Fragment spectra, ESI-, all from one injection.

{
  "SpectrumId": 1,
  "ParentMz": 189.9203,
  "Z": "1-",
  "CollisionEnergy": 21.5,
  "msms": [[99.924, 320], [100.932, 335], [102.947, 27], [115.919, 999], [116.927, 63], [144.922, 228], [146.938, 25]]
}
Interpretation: Likely inorganic or metal-containing ion. Observed at 195 s.

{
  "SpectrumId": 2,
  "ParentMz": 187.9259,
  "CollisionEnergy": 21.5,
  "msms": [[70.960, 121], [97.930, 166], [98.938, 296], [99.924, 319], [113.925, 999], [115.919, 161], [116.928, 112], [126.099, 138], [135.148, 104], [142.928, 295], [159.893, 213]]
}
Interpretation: Likely inorganic or metal-containing ion. Observed at 195 s.

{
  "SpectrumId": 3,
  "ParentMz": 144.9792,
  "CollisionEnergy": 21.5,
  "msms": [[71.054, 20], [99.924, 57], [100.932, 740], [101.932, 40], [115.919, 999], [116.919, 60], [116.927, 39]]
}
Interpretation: Likely inorganic or metal-containing ion. The spectrum may be mixed. Observed at 195 s.

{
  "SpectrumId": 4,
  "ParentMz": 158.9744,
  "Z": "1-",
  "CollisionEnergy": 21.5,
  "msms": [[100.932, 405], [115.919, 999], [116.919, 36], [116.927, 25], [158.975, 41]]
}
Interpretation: Likely inorganic or metal-containing ion. Observed at 196 s.

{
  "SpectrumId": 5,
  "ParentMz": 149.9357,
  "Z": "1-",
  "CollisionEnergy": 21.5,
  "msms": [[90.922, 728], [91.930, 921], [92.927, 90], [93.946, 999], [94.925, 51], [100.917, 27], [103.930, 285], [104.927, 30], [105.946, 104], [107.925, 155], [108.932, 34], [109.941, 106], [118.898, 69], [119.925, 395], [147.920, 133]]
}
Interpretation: Likely inorganic or metal-containing ion. Observed at 196 s.

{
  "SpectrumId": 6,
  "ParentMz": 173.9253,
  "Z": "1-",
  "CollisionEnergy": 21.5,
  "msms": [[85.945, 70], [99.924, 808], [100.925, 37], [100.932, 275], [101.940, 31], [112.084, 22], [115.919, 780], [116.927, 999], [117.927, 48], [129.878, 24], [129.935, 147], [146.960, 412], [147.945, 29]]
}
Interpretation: Likely inorganic or metal-containing ion. Observed at 196 s.

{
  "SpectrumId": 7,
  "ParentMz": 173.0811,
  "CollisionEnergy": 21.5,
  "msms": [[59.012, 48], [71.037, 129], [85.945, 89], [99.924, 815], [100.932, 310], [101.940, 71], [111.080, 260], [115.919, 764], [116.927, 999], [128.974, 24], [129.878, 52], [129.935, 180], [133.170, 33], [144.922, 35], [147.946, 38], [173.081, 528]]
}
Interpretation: Likely inorganic or metal-containing ion. Observed at 196 s.

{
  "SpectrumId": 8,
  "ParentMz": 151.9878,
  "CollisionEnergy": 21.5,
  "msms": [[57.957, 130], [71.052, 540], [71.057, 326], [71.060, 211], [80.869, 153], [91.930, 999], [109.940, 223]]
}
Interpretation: Likely inorganic or metal-containing ion. This scan alone may not settle the call. Observed at 197 s.

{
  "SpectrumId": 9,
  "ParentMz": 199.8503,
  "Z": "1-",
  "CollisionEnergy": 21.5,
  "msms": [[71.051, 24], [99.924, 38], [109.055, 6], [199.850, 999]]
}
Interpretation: Likely inorganic or metal-containing ion. This scan alone may not settle the call. Observed at 197 s.

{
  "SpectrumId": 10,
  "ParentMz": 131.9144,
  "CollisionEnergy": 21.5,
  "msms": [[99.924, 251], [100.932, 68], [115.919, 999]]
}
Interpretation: Likely inorganic or metal-containing ion. This scan alone may not settle the call. Observed at 197 s.

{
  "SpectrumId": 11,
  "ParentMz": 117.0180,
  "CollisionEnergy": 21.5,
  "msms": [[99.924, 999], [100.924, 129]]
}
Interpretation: Likely inorganic or metal-containing ion. This scan alone may not settle the call. The spectrum may be mixed. Observed at 197 s.

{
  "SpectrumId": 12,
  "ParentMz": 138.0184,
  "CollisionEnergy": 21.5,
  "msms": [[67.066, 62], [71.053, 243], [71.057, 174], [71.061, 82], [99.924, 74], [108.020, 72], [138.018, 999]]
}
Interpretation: Likely inorganic or metal-containing ion. This scan alone may not settle the call. Observed at 198 s.

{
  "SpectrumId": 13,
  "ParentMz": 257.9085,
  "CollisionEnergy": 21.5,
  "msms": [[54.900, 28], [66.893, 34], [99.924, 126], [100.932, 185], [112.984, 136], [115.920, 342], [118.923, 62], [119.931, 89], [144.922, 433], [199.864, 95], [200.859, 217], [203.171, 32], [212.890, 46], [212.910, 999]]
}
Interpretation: Likely inorganic or metal-containing ion. Observed at 198 s.

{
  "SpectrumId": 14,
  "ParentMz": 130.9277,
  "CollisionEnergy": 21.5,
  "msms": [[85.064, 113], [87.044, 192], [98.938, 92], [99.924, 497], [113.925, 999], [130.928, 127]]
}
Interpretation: Likely inorganic or metal-containing ion. Observed at 198 s.

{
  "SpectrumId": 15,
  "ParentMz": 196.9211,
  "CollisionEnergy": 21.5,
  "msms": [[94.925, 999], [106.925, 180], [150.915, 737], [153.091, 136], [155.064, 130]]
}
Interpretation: Likely inorganic or metal-containing ion. This scan alone may not settle the call. Observed at 198 s.

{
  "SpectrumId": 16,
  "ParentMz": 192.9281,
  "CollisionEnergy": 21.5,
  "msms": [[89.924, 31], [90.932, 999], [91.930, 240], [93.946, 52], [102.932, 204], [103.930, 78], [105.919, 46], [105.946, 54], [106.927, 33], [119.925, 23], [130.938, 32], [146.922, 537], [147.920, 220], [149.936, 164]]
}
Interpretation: Likely inorganic or metal-containing ion. Observed at 199 s.

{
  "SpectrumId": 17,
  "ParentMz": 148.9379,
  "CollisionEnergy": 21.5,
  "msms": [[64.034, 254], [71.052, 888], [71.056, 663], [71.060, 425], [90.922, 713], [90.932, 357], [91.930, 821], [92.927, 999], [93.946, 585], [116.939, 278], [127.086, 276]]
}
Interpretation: Likely inorganic or metal-containing ion. The spectrum may be mixed. Observed at 199 s.

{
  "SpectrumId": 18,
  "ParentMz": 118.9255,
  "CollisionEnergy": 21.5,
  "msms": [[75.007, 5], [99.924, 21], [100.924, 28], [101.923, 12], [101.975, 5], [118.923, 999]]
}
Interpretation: Likely inorganic or metal-containing ion. Observed at 199 s.

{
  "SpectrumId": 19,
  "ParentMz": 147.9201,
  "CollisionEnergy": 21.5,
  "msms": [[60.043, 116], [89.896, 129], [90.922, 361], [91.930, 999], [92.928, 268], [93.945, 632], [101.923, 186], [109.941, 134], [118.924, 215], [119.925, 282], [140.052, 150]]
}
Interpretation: Likely inorganic or metal-containing ion. Observed at 200 s.

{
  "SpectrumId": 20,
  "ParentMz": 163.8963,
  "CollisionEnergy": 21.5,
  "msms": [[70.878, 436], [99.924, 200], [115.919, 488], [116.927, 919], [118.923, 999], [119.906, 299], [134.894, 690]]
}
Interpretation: Likely inorganic or metal-containing ion. Observed at 200 s.

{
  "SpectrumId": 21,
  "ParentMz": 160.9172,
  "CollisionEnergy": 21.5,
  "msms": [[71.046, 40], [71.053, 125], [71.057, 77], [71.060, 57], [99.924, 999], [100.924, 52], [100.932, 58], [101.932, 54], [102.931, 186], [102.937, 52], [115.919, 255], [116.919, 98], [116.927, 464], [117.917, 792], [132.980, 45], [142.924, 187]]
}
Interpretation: Likely inorganic or metal-containing ion. The spectrum may be mixed. Observed at 200 s.

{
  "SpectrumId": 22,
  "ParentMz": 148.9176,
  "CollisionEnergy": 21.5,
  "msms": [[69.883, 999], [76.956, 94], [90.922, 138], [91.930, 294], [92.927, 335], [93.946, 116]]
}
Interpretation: Likely inorganic or metal-containing ion. Observed at 200 s.

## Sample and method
Species: Solanum lycopersicum
MS platform: Thermo Q Exactive Plus Orbitrap
Study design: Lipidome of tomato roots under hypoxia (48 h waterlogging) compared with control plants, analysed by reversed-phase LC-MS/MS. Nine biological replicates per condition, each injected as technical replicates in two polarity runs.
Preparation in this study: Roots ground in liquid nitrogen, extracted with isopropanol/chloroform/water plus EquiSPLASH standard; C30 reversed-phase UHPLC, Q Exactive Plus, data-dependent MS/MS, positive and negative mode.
Material: roots
Strain: Moneymaker
Method: C30 reversed phase, negative mode
Treatment: control (no waterlogging)
Extract: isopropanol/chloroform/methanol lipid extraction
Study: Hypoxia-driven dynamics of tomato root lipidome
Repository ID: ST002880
